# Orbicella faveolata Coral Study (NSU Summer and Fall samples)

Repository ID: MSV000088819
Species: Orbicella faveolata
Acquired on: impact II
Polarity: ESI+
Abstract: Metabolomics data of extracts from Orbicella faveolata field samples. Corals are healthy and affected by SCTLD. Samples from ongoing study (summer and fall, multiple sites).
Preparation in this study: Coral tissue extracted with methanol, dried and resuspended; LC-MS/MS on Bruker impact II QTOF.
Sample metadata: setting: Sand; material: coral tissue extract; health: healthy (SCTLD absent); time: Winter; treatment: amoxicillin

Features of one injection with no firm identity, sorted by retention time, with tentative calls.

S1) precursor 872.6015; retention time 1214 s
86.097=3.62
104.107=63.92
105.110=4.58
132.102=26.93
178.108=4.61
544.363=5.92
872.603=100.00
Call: Tentative composition C54H82NO8+.
Peaks:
  m/z 86.097 C5H12N+
  m/z 104.107 C5H14NO+
  m/z 132.102 C6H14NO2+
  m/z 178.108 C7H16NO4+
  m/z 544.363 C32H50NO6+
  m/z 872.603 C54H82NO8+ (precursor)

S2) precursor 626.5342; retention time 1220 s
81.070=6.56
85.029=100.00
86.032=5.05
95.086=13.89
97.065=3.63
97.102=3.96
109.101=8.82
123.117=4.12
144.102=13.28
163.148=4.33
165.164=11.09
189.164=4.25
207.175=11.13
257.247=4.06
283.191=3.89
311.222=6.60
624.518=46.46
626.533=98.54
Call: By mass alone: 165.164 C12H21+, 109.101 C8H13+, 95.086 C7H11+, 85.029 C4H5O2+, 81.070 C6H9+. No confident formula. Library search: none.

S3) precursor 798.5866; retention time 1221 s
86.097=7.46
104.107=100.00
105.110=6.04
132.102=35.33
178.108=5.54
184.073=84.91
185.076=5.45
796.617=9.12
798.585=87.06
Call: By mass alone: 104.107 C5H14NO+, 86.097 C5H12N+. No confident formula. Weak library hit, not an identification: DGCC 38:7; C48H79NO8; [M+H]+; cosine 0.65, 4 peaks.

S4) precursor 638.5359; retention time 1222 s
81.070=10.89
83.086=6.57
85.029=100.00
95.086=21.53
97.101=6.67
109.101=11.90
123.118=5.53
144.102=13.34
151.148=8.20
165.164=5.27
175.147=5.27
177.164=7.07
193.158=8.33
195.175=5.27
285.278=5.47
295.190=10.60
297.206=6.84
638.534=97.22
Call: Formula candidates: C38H72NO6+, score 0.86. Assuming C38H72NO6+: assigned ions: 297.206 C17H29O4+, 295.190 C17H27O4+, 285.278 C18H37O2+, 195.175 C13H23O+, 193.158 C13H21O+, 177.164 C13H21+, 165.164 C12H21+, 151.148 C11H19+, 123.118 C9H15+, 109.101 C8H13+, 97.101 C7H13+, 95.086 C7H11+, 85.029 C4H5O2+, 83.086 C6H11+, 81.070 C6H9+. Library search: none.

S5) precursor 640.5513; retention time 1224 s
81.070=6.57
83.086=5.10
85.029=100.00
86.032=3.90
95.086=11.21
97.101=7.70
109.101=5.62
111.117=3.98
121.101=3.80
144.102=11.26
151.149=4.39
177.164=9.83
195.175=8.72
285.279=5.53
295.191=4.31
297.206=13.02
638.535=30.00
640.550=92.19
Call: Formula candidates: C38H74NO6+, score 0.89. Assuming C38H74NO6+: assigned ions: 297.206 C17H29O4+, 295.191 C17H27O4+, 285.279 C18H37O2+, 195.175 C13H23O+, 177.164 C13H21+, 151.149 C11H19+, 109.101 C8H13+, 97.101 C7H13+, 95.086 C7H11+, 85.029 C4H5O2+, 83.086 C6H11+, 81.070 C6H9+. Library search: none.

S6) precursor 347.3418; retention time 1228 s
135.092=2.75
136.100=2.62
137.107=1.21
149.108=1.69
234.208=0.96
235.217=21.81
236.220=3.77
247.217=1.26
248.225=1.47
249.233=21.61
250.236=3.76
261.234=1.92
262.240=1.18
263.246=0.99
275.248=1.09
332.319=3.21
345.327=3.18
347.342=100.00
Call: Tentative composition C23H43N2+. (p = 0.71).
Peaks:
  m/z 135.092 C8H11N2+
  m/z 136.100 C8H12N2+•
  m/z 137.107 C8H13N2+
  m/z 149.108 C9H13N2+
  m/z 235.217 C15H27N2+
  m/z 247.217 C16H27N2+
  m/z 249.233 C16H29N2+ (loss of C7H14)
  m/z 261.234 C17H29N2+ (loss of C6H14)
  m/z 275.248 C18H31N2+ (loss of C5H12)
  m/z 332.319 C22H40N2+•
  m/z 347.342 C23H43N2+ (precursor)

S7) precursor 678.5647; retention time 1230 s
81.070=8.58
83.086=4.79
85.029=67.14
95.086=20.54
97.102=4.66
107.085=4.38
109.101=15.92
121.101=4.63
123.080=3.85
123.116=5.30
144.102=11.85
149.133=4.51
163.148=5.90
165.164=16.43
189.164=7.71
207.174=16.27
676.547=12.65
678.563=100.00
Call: By mass alone: 165.164 C12H21+, 163.148 C12H19+, 149.133 C11H17+, 121.101 C9H13+, 109.101 C8H13+, 107.085 C8H11+, 97.102 C7H13+, 95.086 C7H11+, 85.029 C4H5O2+, 83.086 C6H11+, 81.070 C6H9+. Formula candidates: C41H76NO6+, score 0.40. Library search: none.

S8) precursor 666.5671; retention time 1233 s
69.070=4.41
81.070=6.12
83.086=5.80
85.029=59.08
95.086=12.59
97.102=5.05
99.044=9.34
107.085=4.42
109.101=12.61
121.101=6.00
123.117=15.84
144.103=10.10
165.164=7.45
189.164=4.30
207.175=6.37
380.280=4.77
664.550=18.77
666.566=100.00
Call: Formula candidates: C40H76NO6+, score 0.88. Assuming C40H76NO6+: fragment formulas: 380.280 C22H38NO4+, 207.175 C14H23O+, 189.164 C14H21+, 165.164 C12H21+, 123.117 C9H15+, 121.101 C9H13+, 109.101 C8H13+, 107.085 C8H11+, 99.044 C5H7O2+, 97.102 C7H13+, 95.086 C7H11+, 85.029 C4H5O2+, 83.086 C6H11+, 81.070 C6H9+, 69.070 C5H9+. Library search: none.

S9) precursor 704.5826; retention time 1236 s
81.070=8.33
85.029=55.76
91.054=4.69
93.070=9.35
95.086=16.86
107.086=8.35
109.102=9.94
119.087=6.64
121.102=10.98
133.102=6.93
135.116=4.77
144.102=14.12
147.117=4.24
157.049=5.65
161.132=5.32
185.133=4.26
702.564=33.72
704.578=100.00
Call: By mass alone: 147.117 C11H15+, 133.102 C10H13+, 121.102 C9H13+, 109.102 C8H13+, 107.086 C8H11+, 95.086 C7H11+, 93.070 C7H9+, 91.054 C7H7+, 85.029 C4H5O2+, 81.070 C6H9+. No confident formula. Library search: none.

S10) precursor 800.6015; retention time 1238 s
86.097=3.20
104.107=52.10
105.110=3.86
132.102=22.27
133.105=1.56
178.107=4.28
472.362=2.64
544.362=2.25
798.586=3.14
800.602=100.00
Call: Tentative composition C48H82NO8+.
Peaks:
  m/z 86.097 C5H12N+
  m/z 104.107 C5H14NO+
  m/z 132.102 C6H14NO2+
  m/z 178.107 C7H16NO4+
  m/z 472.362 C26H50NO6+
  m/z 544.362 C32H50NO6+
  m/z 800.602 C48H82NO8+ (precursor)

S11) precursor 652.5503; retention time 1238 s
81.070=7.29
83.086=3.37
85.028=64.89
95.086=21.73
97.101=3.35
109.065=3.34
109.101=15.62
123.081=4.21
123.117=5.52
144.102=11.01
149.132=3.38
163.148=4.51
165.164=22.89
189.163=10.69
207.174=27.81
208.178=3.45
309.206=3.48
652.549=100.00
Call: Ion C39H74NO6+, likely [M]+ of C39H74NO6; structure open. This scan alone may not settle the call. (p = 0.74).
Peaks:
  m/z 81.070 C6H9+
  m/z 83.086 C6H11+
  m/z 85.028 C4H5O2+
  m/z 95.086 C7H11+
  m/z 97.101 C7H13+
  m/z 109.065 C7H9O+
  m/z 109.101 C8H13+
  m/z 123.081 C8H11O+
  m/z 123.117 C9H15+
  m/z 144.102 C7H14NO2+
  m/z 149.132 C11H17+
  m/z 163.148 C12H19+
  m/z 165.164 C12H21+
  m/z 207.174 C14H23O+
  m/z 309.206 C18H29O4+
  m/z 652.549 C39H74NO6+ (precursor)

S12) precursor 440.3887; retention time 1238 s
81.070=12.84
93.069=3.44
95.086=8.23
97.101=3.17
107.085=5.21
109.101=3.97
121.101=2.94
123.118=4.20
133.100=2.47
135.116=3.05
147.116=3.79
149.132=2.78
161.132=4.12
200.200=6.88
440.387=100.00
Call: Tentative composition C30H50NO+. This scan alone may not settle the call. (p = 0.87).
Peaks:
  m/z 81.070 C6H9+
  m/z 93.069 C7H9+
  m/z 95.086 C7H11+
  m/z 97.101 C7H13+
  m/z 107.085 C8H11+
  m/z 109.101 C8H13+
  m/z 121.101 C9H13+
  m/z 123.118 C9H15+
  m/z 147.116 C11H15+
  m/z 149.132 C11H17+
  m/z 200.200 C12H26NO+
  m/z 440.387 C30H50NO+ (precursor)
Chance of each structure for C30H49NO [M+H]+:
  CC(C)CCCC(C)C1CCC2C3CC=C4C5CN(C)CC(CC4(C)C3CCC12C)C5=O, p=18%
  C=C(CCC(C)C1CCN=C2C3=C(CCC21C)C1(C)CCC(O)C(C)(C)C1CC3)C(C)C, p=8%
  C=CC(=O)NC1CCC2(C)C(=CCC3C2CCC2(C)C(C(C)CCCC(C)C)CCC32)C1, p=7%
  COC=C1CCC2(C)C3CCC4(C)C(C(C)CCCC(C)C)CCC4C3CCC2(C#N)C1, p=6%
  other, p=61%

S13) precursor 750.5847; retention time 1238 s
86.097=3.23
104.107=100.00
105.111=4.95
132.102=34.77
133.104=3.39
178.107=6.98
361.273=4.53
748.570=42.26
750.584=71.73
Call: By mass alone: 104.107 C5H14NO+. Formula candidates: C42H81NNaO8+, score 0.33. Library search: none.

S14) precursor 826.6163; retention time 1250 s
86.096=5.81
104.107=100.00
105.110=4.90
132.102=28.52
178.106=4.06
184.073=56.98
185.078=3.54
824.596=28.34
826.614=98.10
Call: By mass alone: 104.107 C5H14NO+, 86.096 C5H12N+. No confident formula. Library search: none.

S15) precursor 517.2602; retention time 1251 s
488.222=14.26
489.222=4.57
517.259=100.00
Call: Ion C33H33N4O2+, likely [M+H]+ of C33H32N4O2; structure open. This scan alone may not settle the call. (p = 0.73).
Peaks:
  m/z 488.222 C31H28N4O2+•
  m/z 517.259 C33H33N4O2+ (precursor)
Chance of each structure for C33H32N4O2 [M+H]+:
  C=CC1=C(C)c2cc3[nH]c4c5c6[nH]c(cc7nc(cc1n2)C(C)=C7CC)c(C)c6C(=O)C5=C(O)CCC4C3C, p=28%
  other, p=72%
